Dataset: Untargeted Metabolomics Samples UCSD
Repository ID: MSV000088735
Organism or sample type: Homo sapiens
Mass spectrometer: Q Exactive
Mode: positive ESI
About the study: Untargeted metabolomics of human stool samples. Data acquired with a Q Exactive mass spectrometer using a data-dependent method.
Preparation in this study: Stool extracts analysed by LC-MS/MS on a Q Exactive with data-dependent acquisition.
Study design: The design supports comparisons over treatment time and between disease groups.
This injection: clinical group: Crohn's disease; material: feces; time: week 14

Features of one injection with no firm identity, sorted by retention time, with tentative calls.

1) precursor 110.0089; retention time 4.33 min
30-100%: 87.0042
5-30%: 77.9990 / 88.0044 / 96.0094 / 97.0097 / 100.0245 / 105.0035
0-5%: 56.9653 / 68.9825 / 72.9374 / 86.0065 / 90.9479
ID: Likely magnesium adduct ion: MgC3H4NO2+. Estimated probability 0.94.

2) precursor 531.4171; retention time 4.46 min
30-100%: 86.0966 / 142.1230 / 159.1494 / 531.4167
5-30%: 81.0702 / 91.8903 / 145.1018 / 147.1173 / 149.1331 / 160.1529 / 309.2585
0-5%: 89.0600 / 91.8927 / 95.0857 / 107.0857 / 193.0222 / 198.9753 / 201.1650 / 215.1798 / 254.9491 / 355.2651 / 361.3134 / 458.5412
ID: Candidate ion formulas, none certain: C32H55N2O4+ (score 0.48, explains 76%). Small ions: 159.1494 C8H19N2O+, 149.1331 C11H17+, 147.1173 C11H15+, 145.1018 C11H13+, 142.1230 C8H16NO+, 86.0966 C5H12N+, 81.0702 C6H9+.

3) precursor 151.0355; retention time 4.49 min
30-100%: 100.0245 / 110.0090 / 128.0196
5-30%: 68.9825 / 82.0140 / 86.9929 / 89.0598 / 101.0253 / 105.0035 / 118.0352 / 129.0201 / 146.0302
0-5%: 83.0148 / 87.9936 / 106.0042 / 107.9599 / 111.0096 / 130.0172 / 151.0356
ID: Likely magnesium adduct ion: MgC5H7N2O2+. Estimated probability 0.79.

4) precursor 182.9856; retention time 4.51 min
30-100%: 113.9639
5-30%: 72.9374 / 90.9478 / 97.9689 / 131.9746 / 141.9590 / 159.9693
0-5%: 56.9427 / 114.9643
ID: Likely inorganic or metal-containing ion. Estimated probability 0.80.

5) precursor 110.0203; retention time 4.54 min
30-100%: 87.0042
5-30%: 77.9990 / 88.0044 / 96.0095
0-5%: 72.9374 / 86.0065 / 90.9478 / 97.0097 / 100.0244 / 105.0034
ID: Likely magnesium adduct ion: MgC2H4N3O+. Estimated probability 0.91.

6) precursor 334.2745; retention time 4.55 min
30-100%: 334.2744 [C21H36NO2+ precursor]
5-30%: 80.0497 [C5H6N+]
0-5%: 55.0549 [C4H7+] / 57.0704 [C4H9+] / 67.0546 / 69.0702 [C5H9+] / 71.0859 / 81.0530 / 83.0495 / 83.0857 [C6H11+] / 89.0601 / 90.9767 / 93.0698 / 95.0856 / 97.1014 / 107.0857 [C8H11+] / 109.1015 / 111.1173 / 121.1016 / 135.1173 / 151.0967 / 155.1065 / 170.8024 / 195.1876 / 206.2130 / 249.1850 [C16H25O2+ (C5H11N lost)] / 281.2114 / 288.1600
ID: Ion C21H36NO2+, likely [M]+ of C21H36NO2; structure open. Estimated probability 0.80.
Candidates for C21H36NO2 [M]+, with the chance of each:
  16-pyridin-1-ium-1-ylhexadecanoic acid, O=C(O)CCCCCCCCCCCCCCC[n+]1ccccc1: 0.31
  other: 0.69

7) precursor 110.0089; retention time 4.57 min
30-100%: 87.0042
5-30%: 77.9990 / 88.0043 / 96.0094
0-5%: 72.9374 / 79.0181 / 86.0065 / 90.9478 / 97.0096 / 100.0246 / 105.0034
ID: Likely magnesium adduct ion: MgC3H4NO2+. Estimated probability 0.94.

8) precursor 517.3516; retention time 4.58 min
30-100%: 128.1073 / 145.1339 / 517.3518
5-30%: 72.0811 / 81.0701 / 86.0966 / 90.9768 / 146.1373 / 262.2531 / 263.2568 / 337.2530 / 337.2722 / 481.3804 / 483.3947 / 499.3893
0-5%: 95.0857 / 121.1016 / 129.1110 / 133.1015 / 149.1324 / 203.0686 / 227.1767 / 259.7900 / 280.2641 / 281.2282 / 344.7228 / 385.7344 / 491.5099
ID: Tentative composition C31H49O6+. This scan alone may not settle the call. Much of the strong signal is not assigned to this ion.

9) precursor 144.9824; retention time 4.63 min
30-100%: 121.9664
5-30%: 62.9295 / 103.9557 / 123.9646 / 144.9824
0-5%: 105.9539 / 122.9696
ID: Likely inorganic or metal-containing ion. Estimated probability 0.80.

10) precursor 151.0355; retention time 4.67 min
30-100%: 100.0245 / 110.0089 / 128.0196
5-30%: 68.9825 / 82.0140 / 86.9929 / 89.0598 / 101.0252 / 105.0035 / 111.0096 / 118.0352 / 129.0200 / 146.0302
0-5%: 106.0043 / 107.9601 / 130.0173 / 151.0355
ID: Likely magnesium adduct ion: MgC5H7N2O2+. Estimated probability 0.79.

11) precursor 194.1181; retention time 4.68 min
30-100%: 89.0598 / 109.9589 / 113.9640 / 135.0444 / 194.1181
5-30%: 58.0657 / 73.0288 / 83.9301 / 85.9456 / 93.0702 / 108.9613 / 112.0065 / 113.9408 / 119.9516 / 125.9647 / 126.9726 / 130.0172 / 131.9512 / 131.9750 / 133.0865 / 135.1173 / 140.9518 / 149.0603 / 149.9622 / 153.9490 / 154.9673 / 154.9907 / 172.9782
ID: Tentative composition C11H16NO2+. Much of the strong signal is not assigned to this ion.

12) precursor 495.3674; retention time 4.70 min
30-100%: 165.0913 [C10H13O2+]
5-30%: 69.0703 [C5H9+] / 81.0701 [C6H9+] / 89.0597 / 93.0701 [C7H9+] / 95.0857 [C7H11+] / 107.0857 [C8H11+] / 109.1014 [C8H13+] / 121.1014 [C9H13+] / 123.1172 [C9H15+] / 133.1016 [C10H13+] / 137.1329 [C10H17+] / 149.0963 [C10H13O+] / 166.0942 / 189.1272 [C13H17O+] / 203.1075 [C13H15O2+] / 203.1427 [C14H19O+] / 205.1226 [C13H17O2+] / 362.6807
0-5%: 85.0920 / 95.0491 [C6H7O+] / 99.0808 [C6H11O+] / 121.0653 [C8H9O+] / 135.1172 [C10H15+] / 147.1174 [C11H15+] / 156.1293 / 169.1222 [C10H17O2+] / 227.1437 [C16H19O+]
ID: Ion C29H51O6+, likely [M+H]+ of C29H50O6; structure open. This scan alone may not settle the call. Estimated probability 0.75.

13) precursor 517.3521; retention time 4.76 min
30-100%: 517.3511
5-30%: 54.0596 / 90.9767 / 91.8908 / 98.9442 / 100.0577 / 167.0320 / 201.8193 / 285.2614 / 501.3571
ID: Tentative composition C31H49O6+. This scan alone may not settle the call.

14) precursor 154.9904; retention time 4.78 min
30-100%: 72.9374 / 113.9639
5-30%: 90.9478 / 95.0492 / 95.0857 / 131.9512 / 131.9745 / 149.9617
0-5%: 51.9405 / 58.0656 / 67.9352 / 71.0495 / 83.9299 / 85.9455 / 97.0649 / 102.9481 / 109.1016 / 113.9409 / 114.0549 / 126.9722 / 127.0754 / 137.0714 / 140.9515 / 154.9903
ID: Likely inorganic or metal-containing ion. Estimated probability 0.80.

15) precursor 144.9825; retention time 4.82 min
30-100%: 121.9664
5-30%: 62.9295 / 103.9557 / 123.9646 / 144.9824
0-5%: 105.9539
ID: Likely inorganic or metal-containing ion. Estimated probability 0.80.

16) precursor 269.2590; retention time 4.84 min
30-100%: 73.0400 [C2H5N2O+ (C14H28 lost)] / 269.2589 [C16H33N2O+ precursor]
5-30%: 55.0548 [C4H7+] / 61.0401 / 69.0703 [C5H9+] / 83.0857 [C6H11+ (C10H22N2O lost)] / 97.1014 [C7H13+ (C9H20N2O lost)] / 226.2532 [C15H32N+ (HNCO lost)]
0-5%: 57.0704 [C4H9+] / 58.0656 [C3H8N+] / 71.0858 [C5H11+ (C11H22N2O lost)] / 80.9065 / 81.0701 [C6H9+ (C10H24N2O lost)] / 91.8909 / 95.0856 [C7H11+ (C9H22N2O lost)] / 101.9593 / 104.1193 / 126.0152 / 230.9822 / 239.1837
ID: Ion C16H33N2O+, likely [M+H]+ of C16H32N2O; structure open. Estimated probability 0.80.

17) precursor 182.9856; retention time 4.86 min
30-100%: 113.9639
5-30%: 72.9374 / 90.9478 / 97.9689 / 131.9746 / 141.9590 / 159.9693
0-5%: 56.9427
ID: Likely inorganic or metal-containing ion. Estimated probability 0.80.

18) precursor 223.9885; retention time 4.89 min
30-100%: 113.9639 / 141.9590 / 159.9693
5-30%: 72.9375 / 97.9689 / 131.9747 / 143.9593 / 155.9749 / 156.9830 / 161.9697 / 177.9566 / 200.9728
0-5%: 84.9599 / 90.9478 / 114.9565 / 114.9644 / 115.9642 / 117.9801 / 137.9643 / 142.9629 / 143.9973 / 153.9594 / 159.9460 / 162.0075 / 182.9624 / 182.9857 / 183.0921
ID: Likely inorganic or metal-containing ion. Estimated probability 0.80.

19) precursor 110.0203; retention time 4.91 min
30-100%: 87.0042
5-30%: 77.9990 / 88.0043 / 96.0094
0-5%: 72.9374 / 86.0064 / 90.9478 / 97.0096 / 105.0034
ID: Likely magnesium adduct ion: MgC2H4N3O+. This scan alone may not settle the call. Estimated probability 0.89.
